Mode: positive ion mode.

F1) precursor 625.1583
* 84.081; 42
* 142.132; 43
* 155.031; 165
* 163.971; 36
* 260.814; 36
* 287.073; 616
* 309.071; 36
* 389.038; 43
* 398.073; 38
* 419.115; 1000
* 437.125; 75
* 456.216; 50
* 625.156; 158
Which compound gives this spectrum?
Ion C22H34NaO19+, likely [M+Na]+ of C22H34O19; structure open. Class: Organooxygen compounds. Confidence 0.80. It comes off at 24 s.
Peak assignments: 155.031 = C5H8NaO4+; 287.073 = C10H16NaO8+; 419.115 = C15H24NaO12+; 437.125 = C15H26NaO13+; 625.156 = C22H34NaO19+ precursor
Structure candidates for C22H34O19 [M+Na]+, most likely first: Ribocitrin, O=C(O)CCC(CC(=O)O)(OC1OC(CO)C(OC2OC(CO)C(O)C2OC2OC(CO)C(O)C2O)C1O)C(=O)O (0.46); O=C(O)CCC(CC(=O)O)(OC1OC(CO)C(OC2OC(CO)C(O)C2O)C1OC1OC(CO)C(O)C1O)C(=O)O (0.18); other (0.36)

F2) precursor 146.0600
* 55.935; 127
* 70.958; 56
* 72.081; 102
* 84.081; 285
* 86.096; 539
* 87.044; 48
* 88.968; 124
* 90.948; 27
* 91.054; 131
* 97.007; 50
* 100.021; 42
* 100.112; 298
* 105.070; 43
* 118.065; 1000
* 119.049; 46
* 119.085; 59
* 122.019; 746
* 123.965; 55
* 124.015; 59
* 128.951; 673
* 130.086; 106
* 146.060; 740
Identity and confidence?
Ion formula C9H8NO+; adduct and structure open. A better scan would help confirm this. Some main peaks are unassigned, so the spectrum may be mixed. It comes off at 52 s.

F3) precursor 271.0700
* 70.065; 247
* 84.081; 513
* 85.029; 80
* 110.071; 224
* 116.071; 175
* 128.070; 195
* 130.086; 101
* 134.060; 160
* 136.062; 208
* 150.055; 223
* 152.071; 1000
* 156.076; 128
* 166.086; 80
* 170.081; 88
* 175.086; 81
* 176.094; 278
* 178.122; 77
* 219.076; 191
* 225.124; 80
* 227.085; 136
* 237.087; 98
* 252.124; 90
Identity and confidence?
Tentative formulas, best first: C9H12ClN6O2+ (73% of fragment height). Fragments with one fitting formula: 156.076 C6H10N3O2+, 152.071 C8H10NO2+, 136.062 C5H6N5+, 130.086 C6H12NO2+, 116.071 C5H10NO2+, 110.071 C5H8N3+, 85.029 C4H5O2+, 84.081 C5H10N+, 70.065 C4H8N+. Commonly read as 136.062 (protonated adenine), 110.071 (histidine immonium), 84.081 (lysine or pipecolate immonium), though other structures fit. It comes off at 26 s.

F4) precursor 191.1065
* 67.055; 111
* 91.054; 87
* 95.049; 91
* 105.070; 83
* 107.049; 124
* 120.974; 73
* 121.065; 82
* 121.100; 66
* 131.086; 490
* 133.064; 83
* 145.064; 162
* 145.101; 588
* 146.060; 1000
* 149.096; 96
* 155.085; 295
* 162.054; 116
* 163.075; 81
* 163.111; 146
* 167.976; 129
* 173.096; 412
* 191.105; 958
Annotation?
Mass differences fit H2O to 173.096, 2 H2O to 155.085, CH2O2 to 145.101, C2H4O2 to 131.086. Fragments with one fitting formula: 163.111 C11H15O+, 149.096 C10H13O+, 145.101 C11H13+, 131.086 C10H11+, 121.100 C9H13+, 121.065 C8H9O+, 107.049 C7H7O+, 105.070 C8H9+, 95.049 C6H7O+, 91.054 C7H7+, 67.055 C5H7+. It comes off at 133 s.

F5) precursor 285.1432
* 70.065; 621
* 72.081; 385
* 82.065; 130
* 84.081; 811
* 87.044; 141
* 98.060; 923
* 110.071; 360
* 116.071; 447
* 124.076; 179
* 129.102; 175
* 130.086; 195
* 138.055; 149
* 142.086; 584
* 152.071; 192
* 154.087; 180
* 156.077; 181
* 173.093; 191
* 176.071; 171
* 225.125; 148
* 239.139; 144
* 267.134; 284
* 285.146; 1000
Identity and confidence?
Tentative formulas, best first: C13H21N2O5+ (87% of fragment height). The first would be C13H20N2O5 as [M+H]+. If C13H21N2O5+: assigned ions: 267.134 C13H19N2O4+, 239.139 C12H19N2O3+, 176.071 C10H10NO2+, 173.093 C7H13N2O3+, 154.087 C8H12NO2+, 152.071 C8H10NO2+, 142.086 C7H12NO2+, 138.055 C7H8NO2+, 130.086 C6H12NO2+, 129.102 C6H13N2O+, 124.076 C7H10NO+, 116.071 C5H10NO2+, 98.060 C5H8NO+, 87.044 C4H7O2+, 84.081 C5H10N+, 82.065 C5H8N+, 72.081 C4H10N+, 70.065 C4H8N+. Mass differences fit H2O to 267.134, C8H13NO5 to 82.065. It comes off at 28 s.

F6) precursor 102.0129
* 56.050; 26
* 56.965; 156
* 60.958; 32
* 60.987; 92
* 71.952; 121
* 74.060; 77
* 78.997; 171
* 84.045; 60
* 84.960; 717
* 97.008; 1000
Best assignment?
Reads as inorganic or metal-containing ion. Confidence 0.80. It comes off at 106 s.

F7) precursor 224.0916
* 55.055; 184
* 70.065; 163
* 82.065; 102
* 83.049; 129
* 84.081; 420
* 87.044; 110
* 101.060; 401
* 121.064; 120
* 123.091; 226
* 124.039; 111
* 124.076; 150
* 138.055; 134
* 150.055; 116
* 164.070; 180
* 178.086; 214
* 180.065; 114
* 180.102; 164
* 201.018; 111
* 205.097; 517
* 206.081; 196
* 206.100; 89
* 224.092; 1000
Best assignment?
Best ion formula, uncertain: C11H14NO4+. Confidence 0.53. It comes off at 29 s.
Peak assignments: 55.055 = C4H7+; 70.065 = C4H8N+; 82.065 = C5H8N+; 83.049 = C5H7O+; 84.081 = C5H10N+; 87.044 = C4H7O2+; 101.060 = C5H9O2+; 121.064 = C8H9O+; 124.039 = C6H6NO2+; 124.076 = C7H10NO+; 138.055 = C7H8NO2+ loss of C4H6O2; 150.055 = C8H8NO2+ loss of C3H6O2; 164.070 = C9H10NO2+ loss of C2H4O2; 178.086 = C10H12NO2+ loss of CH2O2; 180.065 = C9H10NO3+ loss of C2H4O; 180.102 = C10H14NO2+ loss of CO2; 206.081 = C11H12NO3+ loss of H2O; 224.092 = C11H14NO4+ precursor
Structure candidates for C11H14NO4 [M]+, most likely first: O=C(O)CCCC[n+]1cccc(C(=O)O)c1 (in silico) (0.17); other (0.83)

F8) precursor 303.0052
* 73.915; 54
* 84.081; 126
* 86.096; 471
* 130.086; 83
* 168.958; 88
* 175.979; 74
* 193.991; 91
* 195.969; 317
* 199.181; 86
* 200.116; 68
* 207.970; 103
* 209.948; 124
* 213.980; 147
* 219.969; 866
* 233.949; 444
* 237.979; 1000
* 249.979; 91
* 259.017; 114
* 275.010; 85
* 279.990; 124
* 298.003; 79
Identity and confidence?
Reads as inorganic or metal-containing ion. Confidence 0.80. It comes off at 97 s.

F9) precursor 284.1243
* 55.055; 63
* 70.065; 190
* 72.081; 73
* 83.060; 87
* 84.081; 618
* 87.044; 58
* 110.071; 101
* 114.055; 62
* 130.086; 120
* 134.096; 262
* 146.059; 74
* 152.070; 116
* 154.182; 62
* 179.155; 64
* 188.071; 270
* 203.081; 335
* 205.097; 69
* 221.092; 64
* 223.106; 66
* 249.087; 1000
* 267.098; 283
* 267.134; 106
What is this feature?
Best ion formula, uncertain: C12H18N3O5+. Confidence 0.87. It comes off at 38 s.
Peak assignments: 55.055 = C4H7+; 70.065 = C4H8N+; 72.081 = C4H10N+; 83.060 = C4H7N2+; 84.081 = C5H10N+; 87.044 = C4H7O2+; 110.071 = C5H8N3+; 114.055 = C5H8NO2+; 130.086 = C6H12NO2+; 134.096 = C9H12N+; 146.059 = C9H8NO+; 152.070 = C8H10NO2+; 188.071 = C11H10NO2+ loss of CH8N2O3; 203.081 = C11H11N2O2+ loss of CH7NO3; 205.097 = C11H13N2O2+ loss of CH5NO3; 221.092 = C11H13N2O3+ loss of CH5NO2; 249.087 = C12H13N2O4+ loss of H2O + NH3; 267.098 = C12H15N2O5+ loss of NH3

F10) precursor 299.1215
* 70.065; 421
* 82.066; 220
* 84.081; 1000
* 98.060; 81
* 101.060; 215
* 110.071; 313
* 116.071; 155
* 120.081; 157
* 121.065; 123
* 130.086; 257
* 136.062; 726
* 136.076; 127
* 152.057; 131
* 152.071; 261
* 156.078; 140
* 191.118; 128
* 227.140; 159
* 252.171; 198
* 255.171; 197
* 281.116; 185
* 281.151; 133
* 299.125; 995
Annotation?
Fragments with one fitting formula: 136.076 C8H10NO+, 130.086 C6H12NO2+, 121.065 C8H9O+, 120.081 C8H10N+, 116.071 C5H10NO2+, 110.071 C5H8N3+, 101.060 C5H9O2+, 98.060 C5H8NO+, 84.081 C5H10N+, 82.066 C5H8N+, 70.065 C4H8N+. Commonly read as 120.081 (phenylalanine immonium), 110.071 (histidine immonium), 84.081 (lysine or pipecolate immonium), though other structures fit. It comes off at 26 s.

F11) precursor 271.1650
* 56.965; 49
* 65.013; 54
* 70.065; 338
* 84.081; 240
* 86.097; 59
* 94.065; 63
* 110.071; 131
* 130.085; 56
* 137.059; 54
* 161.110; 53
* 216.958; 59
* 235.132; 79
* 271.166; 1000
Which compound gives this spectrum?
Ion C13H23N2O4+, likely [M+H]+ of C13H22N2O4; structure open. Confidence 0.74. It comes off at 132 s.
Peak assignments: 65.013 = C3HN2+; 70.065 = C4H8N+; 84.081 = C5H10N+; 86.097 = C5H12N+; 94.065 = C6H8N+; 137.059 = C8H9O2+; 271.166 = C13H23N2O4+ precursor

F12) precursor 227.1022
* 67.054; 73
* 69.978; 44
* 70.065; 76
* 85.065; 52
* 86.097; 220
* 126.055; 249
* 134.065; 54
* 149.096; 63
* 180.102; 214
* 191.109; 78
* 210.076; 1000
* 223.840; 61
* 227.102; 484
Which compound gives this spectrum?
Tentatively Porphobilinogen, NCc1[nH]cc(CCC(=O)O)c1CC(=O)O or a related isomer (C10H14N2O4, [M+H]+). Confidence 0.56. It comes off at 79 s.
Peak assignments: 67.054 = C5H7+; 70.065 = C4H8N+; 85.065 = C5H9O+; 86.097 = C5H12N+; 126.055 = C6H8NO2+; 210.076 = C10H12NO4+ loss of NH3; 227.102 = C10H15N2O4+ precursor
Structure candidates for C10H14N2O4 [M+H]+, most likely first: Porphobilinogen, NCc1[nH]cc(CCC(=O)O)c1CC(=O)O (0.46); 5-amino-2-(furan-2-ylmethylamino)-5-oxopentanoic acid, NC(=O)CCC(NCc1ccco1)C(=O)O (0.08); other (0.46)

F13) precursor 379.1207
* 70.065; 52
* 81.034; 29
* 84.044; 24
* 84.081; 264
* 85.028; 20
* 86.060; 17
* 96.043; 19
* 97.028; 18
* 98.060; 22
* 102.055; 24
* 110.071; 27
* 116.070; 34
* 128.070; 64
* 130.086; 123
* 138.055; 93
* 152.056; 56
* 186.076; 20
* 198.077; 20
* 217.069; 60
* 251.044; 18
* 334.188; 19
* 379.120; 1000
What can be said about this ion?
Mass differences fit C6H10O5 to 217.069. Fragments with one fitting formula: 138.055 C7H8NO2+, 130.086 C6H12NO2+, 128.070 C6H10NO2+, 116.070 C5H10NO2+, 110.071 C5H8N3+, 102.055 C4H8NO2+, 98.060 C5H8NO+, 97.028 C5H5O2+, 86.060 C4H8NO+, 85.028 C4H5O2+, 84.081 C5H10N+, 84.044 C4H6NO+, 81.034 C5H5O+, 70.065 C4H8N+. Commonly read as 84.081 (lysine or pipecolate immonium), 70.065 (proline immonium), though other structures fit. It comes off at 20 s.

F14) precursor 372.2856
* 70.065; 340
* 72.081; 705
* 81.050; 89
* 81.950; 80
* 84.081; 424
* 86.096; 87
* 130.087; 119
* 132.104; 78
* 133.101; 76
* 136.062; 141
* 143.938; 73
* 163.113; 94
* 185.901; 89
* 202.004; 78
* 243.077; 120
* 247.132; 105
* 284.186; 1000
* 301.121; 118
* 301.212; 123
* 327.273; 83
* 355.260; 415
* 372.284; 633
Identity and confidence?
Tentative formulas, best first: C19H38N3O4+ (59% of fragment height). The first would be C19H37N3O4 as [M+H]+. If C19H38N3O4+: assigned ions: 355.260 C19H35N2O4+, 301.212 C15H29N2O4+, 284.186 C15H26NO4+, 163.113 C11H15O+, 133.101 C10H13+, 130.087 C6H12NO2+, 86.096 C5H12N+, 84.081 C5H10N+, 72.081 C4H10N+, 70.065 C4H8N+. Mass differences fit NH3 to 355.260. It comes off at 129 s.

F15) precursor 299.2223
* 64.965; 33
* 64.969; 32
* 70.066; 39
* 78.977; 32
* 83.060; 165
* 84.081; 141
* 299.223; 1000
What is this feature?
Tentative formulas, best first: C18H27N4+ (65% of fragment height). The first would be C18H26N4 as [M+H]+. If C18H27N4+: peaks explained: 84.081 C5H10N+, 83.060 C4H7N2+, 70.066 C4H8N+. It comes off at 115 s.

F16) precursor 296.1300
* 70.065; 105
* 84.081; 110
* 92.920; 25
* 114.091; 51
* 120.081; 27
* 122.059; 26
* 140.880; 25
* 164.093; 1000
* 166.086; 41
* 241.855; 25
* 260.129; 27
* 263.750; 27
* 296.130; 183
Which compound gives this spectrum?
Fragments with one fitting formula: 164.093 C7H10N5+, 114.091 C6H12NO+, 84.081 C5H10N+, 70.065 C4H8N+. It comes off at 54 s.

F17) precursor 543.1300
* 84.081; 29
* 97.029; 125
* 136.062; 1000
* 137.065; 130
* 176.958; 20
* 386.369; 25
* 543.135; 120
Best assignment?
Best ion formula, uncertain: C21H28NaO15+. A better scan would help confirm this. Some main peaks are unassigned, so the spectrum may be mixed. It comes off at 19 s.

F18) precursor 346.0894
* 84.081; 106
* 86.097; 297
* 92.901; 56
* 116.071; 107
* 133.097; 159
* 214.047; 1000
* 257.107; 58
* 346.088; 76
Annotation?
Mass differences fit C5H8O4 to 214.047. Fragments with one fitting formula: 133.097 C5H13N2O2+, 116.071 C5H10NO2+, 86.097 C5H12N+, 84.081 C5H10N+. Commonly read as 86.097 (leucine or isoleucine immonium), though other structures fit. It comes off at 115 s.

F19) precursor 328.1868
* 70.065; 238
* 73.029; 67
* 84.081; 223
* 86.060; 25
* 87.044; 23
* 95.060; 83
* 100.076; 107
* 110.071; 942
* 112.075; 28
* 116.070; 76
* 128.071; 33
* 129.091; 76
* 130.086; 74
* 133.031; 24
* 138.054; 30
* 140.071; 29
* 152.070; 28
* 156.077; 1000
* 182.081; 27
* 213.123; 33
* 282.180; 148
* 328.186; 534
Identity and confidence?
Best ion formula, uncertain: C15H26N3O5+. Confidence 0.66. It comes off at 28 s.
Peak assignments: 70.065 = C4H8N+; 73.029 = C3H5O2+; 84.081 = C5H10N+; 95.060 = C5H7N2+; 100.076 = C5H10NO+; 110.071 = C5H8N3+; 116.070 = C5H10NO2+; 129.091 = C7H13O2+; 130.086 = C6H12NO2+; 156.077 = C6H10N3O2+; 282.180 = C14H24N3O3+ loss of CH2O2; 328.186 = C15H26N3O5+ precursor

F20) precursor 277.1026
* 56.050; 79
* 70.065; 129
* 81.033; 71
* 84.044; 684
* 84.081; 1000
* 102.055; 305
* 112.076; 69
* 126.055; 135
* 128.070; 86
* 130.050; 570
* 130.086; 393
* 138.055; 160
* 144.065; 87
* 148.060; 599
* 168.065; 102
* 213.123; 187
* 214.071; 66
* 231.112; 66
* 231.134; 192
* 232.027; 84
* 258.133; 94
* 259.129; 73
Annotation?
[M+H]+ of C10H16N2O7; best candidate, uncertain: .gamma.-Glutamyl-L-glutamic Acid, NC(CCC(=O)NC(CCC(=O)O)C(=O)O)C(=O)O. Class: Carboxylic acids and derivatives. Confidence 0.53. It comes off at 20 s.
Peak assignments: 56.050 = C3H6N+; 70.065 = C4H8N+; 81.033 = C5H5O+; 84.044 = C4H6NO+; 84.081 = C5H10N+; 102.055 = C4H8NO2+; 112.076 = C6H10NO+; 126.055 = C6H8NO2+; 128.070 = C6H10NO2+; 130.050 = C5H8NO3+; 130.086 = C6H12NO2+; 138.055 = C7H8NO2+; 144.065 = C6H10NO3+; 148.060 = C5H10NO4+; 168.065 = C8H10NO3+; 214.071 = C9H12NO5+ loss of CH5NO2
Structure candidates for C10H16N2O7 [M+H]+, most likely first: .gamma.-Glutamyl-L-glutamic Acid, NC(CCC(=O)NC(CCC(=O)O)C(=O)O)C(=O)O (0.53); Glu-glu, NC(CCC(=O)O)C(=O)NC(CCC(=O)O)C(=O)O (0.09); other (0.38)

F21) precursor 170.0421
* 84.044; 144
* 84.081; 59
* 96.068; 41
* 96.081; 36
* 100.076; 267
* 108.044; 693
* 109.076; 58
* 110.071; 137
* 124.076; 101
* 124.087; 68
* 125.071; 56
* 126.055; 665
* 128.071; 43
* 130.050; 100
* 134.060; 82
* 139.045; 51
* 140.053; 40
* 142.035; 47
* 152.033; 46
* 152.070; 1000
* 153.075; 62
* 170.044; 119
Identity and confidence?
Best ion formula, uncertain: C5H9NNaO4+. It comes off at 16 s.

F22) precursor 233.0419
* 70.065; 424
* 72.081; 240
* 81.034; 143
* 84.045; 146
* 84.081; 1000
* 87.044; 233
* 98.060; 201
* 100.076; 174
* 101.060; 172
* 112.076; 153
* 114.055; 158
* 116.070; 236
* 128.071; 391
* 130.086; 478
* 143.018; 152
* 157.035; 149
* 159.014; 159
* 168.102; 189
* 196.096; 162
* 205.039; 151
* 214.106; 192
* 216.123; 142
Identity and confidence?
Fragments with one fitting formula: 128.071 C6H10NO2+, 116.070 C5H10NO2+, 114.055 C5H8NO2+, 100.076 C5H10NO+, 98.060 C5H8NO+, 87.044 C4H7O2+, 84.081 C5H10N+, 84.045 C4H6NO+, 81.034 C5H5O+, 72.081 C4H10N+, 70.065 C4H8N+. Commonly read as 84.081 (lysine or pipecolate immonium), 70.065 (proline immonium), though other structures fit. It comes off at 17 s.

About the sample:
Organism: Mus musculus
Instrument: Q Exactive
Time: post stress
Latitude and longitude as deposited: 42.06 N, 87.67 W
Material: stool
Treatment: BBS (control)
Method: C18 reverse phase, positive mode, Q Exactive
Strain: C57BL/6N
Sleep: ad libitum
Extract: methanol-water (1:1)
Dataset: ONR Primary - Stool
